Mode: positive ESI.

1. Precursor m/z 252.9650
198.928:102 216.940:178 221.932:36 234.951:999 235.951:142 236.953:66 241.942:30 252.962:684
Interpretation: Reads as inorganic or metal-containing ion. It comes off at 2.8 min.

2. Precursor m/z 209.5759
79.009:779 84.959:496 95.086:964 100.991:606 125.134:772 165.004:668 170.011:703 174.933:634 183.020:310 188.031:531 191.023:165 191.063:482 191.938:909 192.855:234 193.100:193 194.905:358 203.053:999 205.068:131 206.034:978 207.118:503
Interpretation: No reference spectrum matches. No confident formula. It comes off at 3.0 min.

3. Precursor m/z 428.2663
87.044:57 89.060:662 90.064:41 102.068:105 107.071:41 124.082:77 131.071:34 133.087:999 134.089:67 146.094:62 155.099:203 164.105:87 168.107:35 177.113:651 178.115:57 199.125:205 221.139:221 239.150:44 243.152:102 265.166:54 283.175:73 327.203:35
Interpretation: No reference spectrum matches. No confident formula. Small ions: 89.060 C4H9O2+, 87.044 C4H7O2+. Commonly read as 89.060 (polyethylene glycol unit), though other structures fit. It comes off at 3.3 min.

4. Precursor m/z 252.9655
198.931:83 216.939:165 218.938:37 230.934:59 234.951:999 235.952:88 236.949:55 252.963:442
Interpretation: Reads as inorganic or metal-containing ion. It comes off at 3.1 min.

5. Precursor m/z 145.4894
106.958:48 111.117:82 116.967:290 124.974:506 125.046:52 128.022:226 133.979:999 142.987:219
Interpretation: Reads as inorganic or metal-containing ion. It comes off at 4.2 min.

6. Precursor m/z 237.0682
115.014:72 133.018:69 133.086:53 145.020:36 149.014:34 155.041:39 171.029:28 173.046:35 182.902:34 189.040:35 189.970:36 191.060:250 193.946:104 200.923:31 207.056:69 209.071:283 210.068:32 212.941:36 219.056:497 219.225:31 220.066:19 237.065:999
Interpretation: Ion formula probably C14H9N2O2+. This scan alone may not settle the call. It comes off at 3.1 min.
Fragment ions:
- 191.060: C13H7N2+ loss of CH2O2
- 207.056: C13H7N2O+ loss of CH2O
- 209.071: C13H9N2O+ loss of CO
- 237.065: precursor

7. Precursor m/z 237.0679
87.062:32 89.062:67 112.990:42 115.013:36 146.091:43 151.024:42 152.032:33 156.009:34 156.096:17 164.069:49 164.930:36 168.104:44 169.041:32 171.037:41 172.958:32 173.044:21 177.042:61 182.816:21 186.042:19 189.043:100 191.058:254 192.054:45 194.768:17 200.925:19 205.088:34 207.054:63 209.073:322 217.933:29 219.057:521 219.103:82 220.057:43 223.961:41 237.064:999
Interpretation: Composition C14H9N2O2+; not identified further. This scan alone may not settle the call. It comes off at 2.8 min.
Fragment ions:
- 207.054: C13H7N2O+ loss of CH2O
- 209.073: C13H9N2O+ loss of CO
- 237.064: precursor

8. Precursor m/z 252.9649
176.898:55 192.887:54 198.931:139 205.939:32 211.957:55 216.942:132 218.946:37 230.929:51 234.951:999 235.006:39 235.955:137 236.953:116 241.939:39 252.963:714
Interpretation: Reads as inorganic or metal-containing ion. It comes off at 4.1 min.

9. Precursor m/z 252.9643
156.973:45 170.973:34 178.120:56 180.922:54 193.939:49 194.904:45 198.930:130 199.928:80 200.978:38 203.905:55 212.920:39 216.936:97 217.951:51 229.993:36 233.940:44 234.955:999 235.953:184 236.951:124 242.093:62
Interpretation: Reads as inorganic or metal-containing ion. It comes off at 4.2 min.

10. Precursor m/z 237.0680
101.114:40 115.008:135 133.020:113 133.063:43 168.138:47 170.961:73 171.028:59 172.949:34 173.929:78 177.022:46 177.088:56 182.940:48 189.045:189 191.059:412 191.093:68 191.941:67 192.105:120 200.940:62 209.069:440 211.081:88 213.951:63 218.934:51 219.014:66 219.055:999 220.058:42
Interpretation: Composition C14H9N2O2+; not identified further. This scan alone may not settle the call. It comes off at 2.8 min.
Fragment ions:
- 191.059: C13H7N2+ loss of CH2O2
- 209.069: C13H9N2O+ loss of CO

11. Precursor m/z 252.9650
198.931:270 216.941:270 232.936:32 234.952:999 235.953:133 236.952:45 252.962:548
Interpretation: Reads as inorganic or metal-containing ion. It comes off at 2.8 min.

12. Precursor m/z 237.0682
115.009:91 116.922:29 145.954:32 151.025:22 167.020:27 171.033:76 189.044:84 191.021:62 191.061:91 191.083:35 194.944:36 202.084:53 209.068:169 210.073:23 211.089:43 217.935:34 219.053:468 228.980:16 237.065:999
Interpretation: Ion formula probably C14H9N2O2+. This scan alone may not settle the call. It comes off at 3.1 min.

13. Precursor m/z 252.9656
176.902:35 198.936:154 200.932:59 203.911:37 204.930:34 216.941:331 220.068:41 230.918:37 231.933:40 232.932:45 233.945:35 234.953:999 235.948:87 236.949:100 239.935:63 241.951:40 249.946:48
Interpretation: Reads as inorganic or metal-containing ion. It comes off at 4.1 min.

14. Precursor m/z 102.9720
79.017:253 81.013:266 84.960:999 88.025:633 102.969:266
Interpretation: Reads as inorganic or metal-containing ion. This scan alone may not settle the call. It comes off at 4.1 min.

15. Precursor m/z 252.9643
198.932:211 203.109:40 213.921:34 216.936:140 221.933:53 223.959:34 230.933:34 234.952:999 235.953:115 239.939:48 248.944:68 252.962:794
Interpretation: Reads as inorganic or metal-containing ion. It comes off at 4.2 min.

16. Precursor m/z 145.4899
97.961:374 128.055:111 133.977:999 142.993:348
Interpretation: Reads as inorganic or metal-containing ion. This scan alone may not settle the call. It comes off at 4.2 min.

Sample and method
Organism or sample type: Homo sapiens
MS platform: maXis
Study design: Skin swabs from healthy women were analysed by LC-MS/MS to study chemical changes on facial skin relevant to a beauty product. Samples come from several skin sites (A and B series, sites 01-03) across panelists and plates, with blanks and a reference personal care product.
Extract: ethanol-water 1:1
Method: C18 reverse phase, ESI positive, maXis
Clinical group: healthy
Material: facial skin swab
Title: Shiseido skin samples
Tags: skin, beauty products
